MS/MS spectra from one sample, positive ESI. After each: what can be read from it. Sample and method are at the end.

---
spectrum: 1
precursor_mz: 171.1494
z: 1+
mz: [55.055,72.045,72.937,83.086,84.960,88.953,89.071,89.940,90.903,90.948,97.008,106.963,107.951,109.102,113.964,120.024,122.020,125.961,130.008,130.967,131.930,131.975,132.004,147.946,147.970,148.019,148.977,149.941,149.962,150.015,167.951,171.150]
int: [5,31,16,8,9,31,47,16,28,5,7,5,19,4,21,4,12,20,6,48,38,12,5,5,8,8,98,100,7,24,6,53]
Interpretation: Tentative composition C9H19N2O+. Much of the strong signal is not assigned to this ion. RT = 0.2 min

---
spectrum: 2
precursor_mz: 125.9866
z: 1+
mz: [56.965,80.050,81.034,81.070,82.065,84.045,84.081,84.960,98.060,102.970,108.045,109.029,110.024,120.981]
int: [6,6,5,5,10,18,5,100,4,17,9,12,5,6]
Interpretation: Probably not a sample metabolite as such: calcium adduct ion, CaC3H4NO2+. RT = 0.2 min

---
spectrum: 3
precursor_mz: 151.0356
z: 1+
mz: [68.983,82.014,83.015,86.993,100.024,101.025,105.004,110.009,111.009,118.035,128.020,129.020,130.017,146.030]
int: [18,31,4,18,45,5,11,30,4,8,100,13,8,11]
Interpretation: Probably not a sample metabolite as such: magnesium adduct ion, MgC5H7N2O2+. RT = 0.2 min

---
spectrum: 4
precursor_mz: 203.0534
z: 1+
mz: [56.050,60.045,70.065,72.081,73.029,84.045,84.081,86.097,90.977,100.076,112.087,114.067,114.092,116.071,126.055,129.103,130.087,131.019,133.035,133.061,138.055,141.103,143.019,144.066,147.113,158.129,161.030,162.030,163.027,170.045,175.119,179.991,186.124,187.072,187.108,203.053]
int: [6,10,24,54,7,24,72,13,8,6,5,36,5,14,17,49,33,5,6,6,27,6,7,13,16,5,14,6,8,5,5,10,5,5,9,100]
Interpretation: Low-mass fragments fit 138.055 C7H8NO2+, 126.055 C6H8NO2+, 84.045 C4H6NO+, 73.029 C3H5O2+, 60.045 C2H6NO+, 56.050 C3H6N+. Commonly read as 84.045 (glutamate or glutamine fragment), though other structures fit. Formula: undetermined. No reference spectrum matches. RT = 0.3 min

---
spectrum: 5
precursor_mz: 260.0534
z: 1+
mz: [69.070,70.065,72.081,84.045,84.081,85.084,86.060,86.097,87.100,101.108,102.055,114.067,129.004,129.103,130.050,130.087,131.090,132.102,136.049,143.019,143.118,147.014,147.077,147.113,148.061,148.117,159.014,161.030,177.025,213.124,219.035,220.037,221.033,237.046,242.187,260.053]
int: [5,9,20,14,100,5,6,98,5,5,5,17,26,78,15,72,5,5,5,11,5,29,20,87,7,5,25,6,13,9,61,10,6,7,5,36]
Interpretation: Tentative composition C8H15KNO6+. Another ion of the same compound would help confirm this. RT = 0.3 min

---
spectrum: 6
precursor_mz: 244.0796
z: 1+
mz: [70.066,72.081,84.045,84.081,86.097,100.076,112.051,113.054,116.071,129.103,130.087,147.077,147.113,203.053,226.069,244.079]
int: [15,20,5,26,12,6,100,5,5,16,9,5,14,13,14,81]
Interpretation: Likely formula C8H15NO6 ([M+Na]+, ion C8H15NNaO6+). RT = 0.3 min

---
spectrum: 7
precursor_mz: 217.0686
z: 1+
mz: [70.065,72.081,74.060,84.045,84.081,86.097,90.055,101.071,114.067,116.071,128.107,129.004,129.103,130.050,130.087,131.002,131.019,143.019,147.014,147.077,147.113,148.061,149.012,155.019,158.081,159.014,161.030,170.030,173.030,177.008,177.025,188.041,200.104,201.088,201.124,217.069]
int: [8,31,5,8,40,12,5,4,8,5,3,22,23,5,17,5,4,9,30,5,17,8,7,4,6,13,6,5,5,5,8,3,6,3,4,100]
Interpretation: Low-mass fragments fit 148.061 C5H10NO4+, 147.077 C5H11N2O3+, 114.067 C4H8N3O+, 101.071 C4H9N2O+, 84.045 C4H6NO+, 74.060 C3H8NO+, 70.065 C4H8N+. Commonly read as 84.045 (glutamate or glutamine fragment), 70.065 (proline immonium), though other structures fit. Formula: undetermined. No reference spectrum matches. RT = 0.3 min

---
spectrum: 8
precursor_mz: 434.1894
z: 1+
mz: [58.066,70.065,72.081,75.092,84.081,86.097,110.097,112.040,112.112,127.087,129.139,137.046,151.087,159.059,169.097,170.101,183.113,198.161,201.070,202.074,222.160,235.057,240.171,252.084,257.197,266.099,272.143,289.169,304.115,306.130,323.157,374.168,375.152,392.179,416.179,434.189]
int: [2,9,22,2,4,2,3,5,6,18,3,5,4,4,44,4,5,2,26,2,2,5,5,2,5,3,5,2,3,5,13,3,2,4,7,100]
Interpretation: Likely formula C17H31N5O4S2 ([M+H]+, ion C17H32N5O4S2+). Class: Carboxylic acids and derivatives. RT = 0.4 min.
Peak assignments: 58.066 C3H8N+ | 70.065 C4H8N+ | 72.081 C4H10N+ | 75.092 C3H11N2+ | 84.081 C5H10N+ | 86.097 C5H12N+ | 110.097 C7H12N+ | 112.040 C5H6NO2+ | 112.112 C7H14N+ | 127.087 C6H11N2O+ | 129.139 C7H17N2+ | 151.087 C8H11N2O+ | 159.059 C6H11N2OS+ | 169.097 C8H13N2O2+ | 183.113 C9H15N2O2+ | 198.161 C10H20N3O+ | 222.160 C12H20N3O+ | 235.057 C8H15N2O2S2+ | 240.171 C12H22N3O2+ | 252.084 C8H18N3O2S2+ | 257.197 C12H25N4O2+ | 266.099 C9H20N3O2S2+ | 272.143 C12H22N3O2S+ | 289.169 C12H25N4O2S+ | 304.115 C12H22N3O2S2+ | 306.130 C12H24N3O2S2+ | 323.157 C12H27N4O2S2+ | 374.168 C15H28N5O2S2+ | 375.152 C15H27N4O3S2+ | 392.179 C15H30N5O3S2+ | 416.179 C17H30N5O3S2+ | 434.189 C17H32N5O4S2+ (precursor)

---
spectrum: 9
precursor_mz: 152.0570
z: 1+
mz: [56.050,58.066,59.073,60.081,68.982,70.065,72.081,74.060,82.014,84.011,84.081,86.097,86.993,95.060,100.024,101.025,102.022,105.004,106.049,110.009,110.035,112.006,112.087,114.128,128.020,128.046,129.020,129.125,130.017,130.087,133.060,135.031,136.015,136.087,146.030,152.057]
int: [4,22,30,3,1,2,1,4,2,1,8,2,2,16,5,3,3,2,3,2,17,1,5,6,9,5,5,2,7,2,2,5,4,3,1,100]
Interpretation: The ion is C5H6N5O+. This scan alone may not settle the call. RT = 0.4 min

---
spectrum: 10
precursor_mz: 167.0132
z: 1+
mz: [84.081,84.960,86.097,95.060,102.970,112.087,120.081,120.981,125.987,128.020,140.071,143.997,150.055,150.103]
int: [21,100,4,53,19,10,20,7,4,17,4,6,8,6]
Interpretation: Probably not a sample metabolite as such: calcium adduct ion, CaC5H7N2O2+. This scan alone may not settle the call. RT = 0.5 min

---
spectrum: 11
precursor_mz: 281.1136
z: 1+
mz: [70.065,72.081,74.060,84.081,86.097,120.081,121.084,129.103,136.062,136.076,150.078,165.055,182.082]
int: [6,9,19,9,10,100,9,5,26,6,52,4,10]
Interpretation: Likely H-phe-asp-oh, NC(Cc1ccccc1)C(=O)NC(CC(=O)O)C(=O)O or a close isomer (C13H16N2O5, [M+H]+). Class: Carboxylic acids and derivatives. RT = 0.5 min.
Peak assignments: 70.065 C4H8N+ | 72.081 C4H10N+ | 74.060 C3H8NO+ | 84.081 C5H10N+ | 86.097 C5H12N+ | 120.081 C8H10N+ | 129.103 C6H13N2O+ | 136.076 C8H10NO+ | 165.055 C9H9O3+ | 182.082 C9H12NO3+
Possible structures for C13H16N2O5 [M+H]+ (probability): H-phe-asp-oh, NC(Cc1ccccc1)C(=O)NC(CC(=O)O)C(=O)O 0.71 | other 0.29

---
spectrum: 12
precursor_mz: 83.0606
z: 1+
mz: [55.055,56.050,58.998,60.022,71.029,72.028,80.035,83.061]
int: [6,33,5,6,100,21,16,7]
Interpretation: Likely formula C4H6N2 ([M+H]+, ion C4H7N2+). Much of the strong signal is not assigned to this ion. RT = 0.5 min

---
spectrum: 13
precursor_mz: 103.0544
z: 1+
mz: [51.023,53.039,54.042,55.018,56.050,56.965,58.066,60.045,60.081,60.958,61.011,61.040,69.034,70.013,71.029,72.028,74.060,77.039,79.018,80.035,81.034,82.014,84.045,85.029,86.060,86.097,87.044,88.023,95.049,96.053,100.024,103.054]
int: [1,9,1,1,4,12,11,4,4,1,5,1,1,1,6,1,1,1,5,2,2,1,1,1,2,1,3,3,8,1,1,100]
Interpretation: Tentative composition C8H7+. Another ion of the same compound would help confirm this. RT = 0.5 min

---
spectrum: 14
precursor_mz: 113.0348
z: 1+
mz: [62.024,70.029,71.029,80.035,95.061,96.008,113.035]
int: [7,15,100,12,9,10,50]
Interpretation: Likely formula C4H4N2O2 ([M+H]+, ion C4H5N2O2+). Much of the strong signal is not assigned to this ion. RT = 0.5 min

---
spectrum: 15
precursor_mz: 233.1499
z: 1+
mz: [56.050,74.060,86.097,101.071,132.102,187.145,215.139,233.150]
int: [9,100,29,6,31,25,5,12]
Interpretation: Likely formula C10H20N2O4 ([M+H]+, ion C10H21N2O4+). Class: Carboxylic acids and derivatives. RT = 0.5 min.
Peak assignments: 56.050 C3H6N+ | 74.060 C3H8NO+ | 86.097 C5H12N+ | 101.071 C4H9N2O+ | 132.102 C6H14NO2+ | 187.145 C9H19N2O2+ | 215.139 C10H19N2O3+ | 233.150 C10H21N2O4+ (precursor)
Possible structures for C10H20N2O4 [M+H]+ (probability): Threonylleucine, CC(C)CC(NC(=O)C(N)C(C)O)C(=O)O 0.30 | Thr-Ile, CCC(C)C(NC(=O)C(N)C(C)O)C(=O)O 0.10 | other 0.60

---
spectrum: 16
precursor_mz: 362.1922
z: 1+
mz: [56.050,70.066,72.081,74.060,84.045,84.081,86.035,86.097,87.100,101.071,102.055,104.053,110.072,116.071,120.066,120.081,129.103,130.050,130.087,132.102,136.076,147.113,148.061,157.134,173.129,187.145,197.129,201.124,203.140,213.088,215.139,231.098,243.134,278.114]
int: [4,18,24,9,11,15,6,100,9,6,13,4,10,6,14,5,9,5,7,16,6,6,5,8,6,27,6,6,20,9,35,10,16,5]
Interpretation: [M+H]+ of C15H27N3O7; a weak lead is Leu-Thr-Glu, CC(C)CC(N)C(=O)NC(C(=O)NC(CCC(=O)O)C(=O)O)C(C)O or something close to it. Class: Polypeptides. RT = 0.6 min.
Peak assignments: 56.050 C3H6N+ | 70.066 C4H8N+ | 72.081 C4H10N+ | 74.060 C3H8NO+ | 84.045 C4H6NO+ | 84.081 C5H10N+ | 86.097 C5H12N+ | 101.071 C4H9N2O+ | 102.055 C4H8NO2+ | 110.072 C5H8N3+ | 116.071 C5H10NO2+ | 120.066 C4H10NO3+ | 120.081 C8H10N+ | 129.103 C6H13N2O+ | 130.050 C5H8NO3+ | 130.087 C6H12NO2+ | 132.102 C6H14NO2+ | 136.076 C8H10NO+ | 147.113 C6H15N2O2+ | 148.061 C5H10NO4+ | 157.134 C8H17N2O+ | 173.129 C8H17N2O2+ | 187.145 C9H19N2O2+ | 197.129 C10H17N2O2+ | 201.124 C9H17N2O3+ | 203.140 C9H19N2O3+ | 213.088 C9H13N2O4+ | 215.139 C10H19N2O3+ | 231.098 C9H15N2O5+ | 243.134 C11H19N2O4+ | 278.114 C13H16N3O4+
Possible structures for C15H27N3O7 [M+H]+ (probability): Leu-Glu-Thr, CC(C)CC(N)C(=O)NC(CCC(=O)O)C(=O)NC(C(=O)O)C(C)O 0.09 | Ile-Glu-Thr, CCC(C)C(N)C(=O)NC(CCC(=O)O)C(=O)NC(C(=O)O)C(C)O 0.05 | Leu-Thr-Glu, CC(C)CC(N)C(=O)NC(C(=O)NC(CCC(=O)O)C(=O)O)C(C)O 0.04 | other 0.82

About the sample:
Species: Mus musculus
Instrument: Q-Exactive
Study design: Apoe knockout mice were fed a high fat high cholesterol or regular chow diet and exposed to intermittent hypoxia and hypercapnia or room air for 10 weeks. Fecal metabolomes were profiled longitudinally by LC-MS/MS to see how diet and gas exposure change the gut metabolome.
Material: feces
Genotype: Apoe knockout
Data set: ApoEKO IHC mousegut
